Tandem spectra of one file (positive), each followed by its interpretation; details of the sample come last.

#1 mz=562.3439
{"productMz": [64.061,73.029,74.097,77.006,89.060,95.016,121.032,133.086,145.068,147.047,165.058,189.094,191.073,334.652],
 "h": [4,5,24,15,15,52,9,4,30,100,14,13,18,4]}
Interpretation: Low-mass fragments fit 89.060 C4H9O2+, 74.097 C4H12N+. RT = 7.6 min

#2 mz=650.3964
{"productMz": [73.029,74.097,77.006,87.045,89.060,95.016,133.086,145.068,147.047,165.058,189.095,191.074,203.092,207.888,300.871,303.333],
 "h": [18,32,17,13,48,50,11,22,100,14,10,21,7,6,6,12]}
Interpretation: Low-mass fragments fit 133.086 C6H13O3+, 89.060 C4H9O2+, 87.045 C4H7O2+, 74.097 C4H12N+, 73.029 C3H5O2+. RT = 7.7 min

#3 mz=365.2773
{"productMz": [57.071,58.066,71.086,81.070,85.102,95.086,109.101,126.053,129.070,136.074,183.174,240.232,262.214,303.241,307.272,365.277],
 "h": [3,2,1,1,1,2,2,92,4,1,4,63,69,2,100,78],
 "ion": ["","","","","","","","C4H9NNaO2+","","","","C15H30NO+","C15H29NNaO+","","","C19H38N2NaO3+ precursor"]}
Interpretation: Ion formula C19H38N2NaO3+; adduct and structure open. RT = 7.7 min

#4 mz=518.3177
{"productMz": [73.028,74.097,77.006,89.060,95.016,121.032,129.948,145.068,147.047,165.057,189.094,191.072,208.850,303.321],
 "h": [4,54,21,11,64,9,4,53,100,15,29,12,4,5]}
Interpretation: Low-mass fragments fit 89.060 C4H9O2+, 74.097 C4H12N+. RT = 7.5 min

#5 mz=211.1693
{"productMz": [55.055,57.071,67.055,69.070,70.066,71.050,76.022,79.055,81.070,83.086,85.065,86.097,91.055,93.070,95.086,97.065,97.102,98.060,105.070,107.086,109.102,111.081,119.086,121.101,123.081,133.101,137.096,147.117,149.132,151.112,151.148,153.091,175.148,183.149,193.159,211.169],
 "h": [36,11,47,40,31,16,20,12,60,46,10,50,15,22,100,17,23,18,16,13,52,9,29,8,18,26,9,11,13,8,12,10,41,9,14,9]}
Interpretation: Losses from the precursor: H2O to 193.159, 2 H2O to 175.148, C2H4O2 to 151.148. Low-mass fragments fit 151.148 C11H19+, 137.096 C9H13O+, 123.081 C8H11O+, 121.101 C9H13+, 111.081 C7H11O+, 109.102 C8H13+, 107.086 C8H11+, 97.102 C7H13+, 97.065 C6H9O+, 95.086 C7H11+, 93.070 C7H9+, 85.065 C5H9O+, 83.086 C6H11+, 81.070 C6H9+, 79.055 C6H7+, 71.050 C4H7O+, 69.070 C5H9+, 67.055 C5H7+, 57.071 C4H9+. RT = 7.6 min

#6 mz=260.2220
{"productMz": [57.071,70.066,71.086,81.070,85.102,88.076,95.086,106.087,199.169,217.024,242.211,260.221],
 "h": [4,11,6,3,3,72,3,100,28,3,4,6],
 "ion": ["","C4H8N+","C5H11+","","","C4H10NO+","","C4H12NO2+","C12H23O2+","","","C14H30NO3+ precursor"]}
Interpretation: [M+H]+ of C14H29NO3, probably N,N-bis(2-hydroxyethyl)decanamide, CCCCCCCCCC(=O)N(CCO)CCO. Likely class: Fatty Acyls. RT = 7.6 min.
Possible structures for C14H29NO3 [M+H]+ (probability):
- N,N-bis(2-hydroxyethyl)decanamide, CCCCCCCCCC(=O)N(CCO)CCO 0.77
- other 0.23

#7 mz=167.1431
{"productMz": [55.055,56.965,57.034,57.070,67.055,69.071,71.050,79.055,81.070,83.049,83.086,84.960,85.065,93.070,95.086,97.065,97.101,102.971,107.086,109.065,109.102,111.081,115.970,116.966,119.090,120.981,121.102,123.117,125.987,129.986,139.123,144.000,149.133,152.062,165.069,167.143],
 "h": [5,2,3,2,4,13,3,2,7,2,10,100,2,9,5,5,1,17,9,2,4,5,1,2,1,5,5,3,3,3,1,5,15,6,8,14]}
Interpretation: Ion formula C11H19O+; adduct and structure open. Much of the strong signal is not assigned to this ion. RT = 7.7 min

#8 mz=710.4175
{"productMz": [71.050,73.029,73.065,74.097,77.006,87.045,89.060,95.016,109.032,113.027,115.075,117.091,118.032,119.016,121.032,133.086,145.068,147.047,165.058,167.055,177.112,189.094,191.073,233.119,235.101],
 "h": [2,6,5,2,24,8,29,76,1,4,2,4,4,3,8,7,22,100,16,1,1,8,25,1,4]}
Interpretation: Low-mass fragments fit 133.086 C6H13O3+, 89.060 C4H9O2+, 87.045 C4H7O2+. RT = 7.8 min

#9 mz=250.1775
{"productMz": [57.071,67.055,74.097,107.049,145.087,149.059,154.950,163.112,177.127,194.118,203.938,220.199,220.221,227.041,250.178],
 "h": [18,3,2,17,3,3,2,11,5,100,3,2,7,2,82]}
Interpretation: Ion formula C13H25NNaO2+; adduct and structure open. This ion alone may not settle the call. RT = 7.6 min

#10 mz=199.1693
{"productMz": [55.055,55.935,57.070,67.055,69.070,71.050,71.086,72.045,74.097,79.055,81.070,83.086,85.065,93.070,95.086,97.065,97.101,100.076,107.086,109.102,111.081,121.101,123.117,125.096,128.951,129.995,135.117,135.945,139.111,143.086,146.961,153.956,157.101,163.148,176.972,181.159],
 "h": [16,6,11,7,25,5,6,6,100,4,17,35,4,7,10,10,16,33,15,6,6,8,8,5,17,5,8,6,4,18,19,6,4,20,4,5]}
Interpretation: Ion formula C12H23O2+; adduct and structure open. RT = 7.5 min

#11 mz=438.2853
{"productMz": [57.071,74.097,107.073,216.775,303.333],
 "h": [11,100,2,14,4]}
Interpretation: Low-mass fragments fit 74.097 C4H12N+. Ranked ion formulas (unconfirmed): C24H40NO6+, score 0.39. RT = 7.7 min

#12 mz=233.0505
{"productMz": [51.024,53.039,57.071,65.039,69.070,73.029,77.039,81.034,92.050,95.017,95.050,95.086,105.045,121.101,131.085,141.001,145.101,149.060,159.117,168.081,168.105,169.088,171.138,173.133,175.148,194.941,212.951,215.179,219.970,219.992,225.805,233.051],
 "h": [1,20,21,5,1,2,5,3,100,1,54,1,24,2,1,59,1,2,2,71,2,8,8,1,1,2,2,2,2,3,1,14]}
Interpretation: Low-mass fragments fit 105.045 C6H5N2+, 92.050 C6H6N+. RT = 7.8 min

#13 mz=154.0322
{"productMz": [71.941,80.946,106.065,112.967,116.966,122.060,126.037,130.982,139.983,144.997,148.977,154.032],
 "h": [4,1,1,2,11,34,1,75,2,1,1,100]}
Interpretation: Ion formula C7H8NOS+; adduct and structure open. RT = 7.6 min

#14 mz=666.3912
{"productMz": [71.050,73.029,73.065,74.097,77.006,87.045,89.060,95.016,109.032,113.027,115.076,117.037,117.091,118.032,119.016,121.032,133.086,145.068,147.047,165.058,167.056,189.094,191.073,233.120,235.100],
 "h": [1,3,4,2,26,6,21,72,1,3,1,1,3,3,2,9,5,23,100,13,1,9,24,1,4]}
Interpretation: Low-mass fragments fit 133.086 C6H13O3+, 89.060 C4H9O2+, 87.045 C4H7O2+. RT = 7.7 min

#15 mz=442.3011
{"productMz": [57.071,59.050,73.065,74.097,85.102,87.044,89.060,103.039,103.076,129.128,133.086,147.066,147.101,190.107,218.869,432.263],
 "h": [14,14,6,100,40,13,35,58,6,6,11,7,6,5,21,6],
 "ion": ["C4H9+","C3H7O+","C4H9O+","","C6H13+","C4H7O2+","C4H9O2+","C4H7O3+","C5H11O2+","C8H17O+","C6H13O3+","C6H11O4+","C7H15O3+","C8H16NO4+","",""]}
Interpretation: Ion formula probably C20H44NO9+. This spectrum alone may not be enough to confirm it. RT = 7.6 min

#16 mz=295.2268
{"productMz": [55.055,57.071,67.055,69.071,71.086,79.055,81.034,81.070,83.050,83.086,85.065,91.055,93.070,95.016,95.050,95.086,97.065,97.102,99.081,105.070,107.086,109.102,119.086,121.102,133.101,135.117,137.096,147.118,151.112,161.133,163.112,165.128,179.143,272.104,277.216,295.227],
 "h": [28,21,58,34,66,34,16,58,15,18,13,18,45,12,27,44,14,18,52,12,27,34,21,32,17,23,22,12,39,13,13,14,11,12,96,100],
 "ion": ["C4H7+","C4H9+","C5H7+","C5H9+","C5H11+","C6H7+","C5H5O+","C6H9+","C5H7O+","C6H11+","C5H9O+","C7H7+","C7H9+","","C6H7O+","C7H11+","C6H9O+","C7H13+","C6H11O+","C8H9+","C8H11+","C8H13+","C9H11+","C9H13+","C10H13+","C10H15+","C9H13O+","C11H15+","C10H15O+","C12H17+","C11H15O+","C11H17O+","C12H19O+","","","C18H31O3+ precursor"]}
Interpretation: Ion formula C18H31O3+; adduct and structure open. RT = 7.5 min

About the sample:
Acquired on: Q Exactive HF
Preparation in this study: Culture supernatant extracted by solid phase extraction (PPL); untargeted LC-MS/MS on Q Exactive HF.
Extract: solid phase extraction (PPL)
Run type: medium control
Data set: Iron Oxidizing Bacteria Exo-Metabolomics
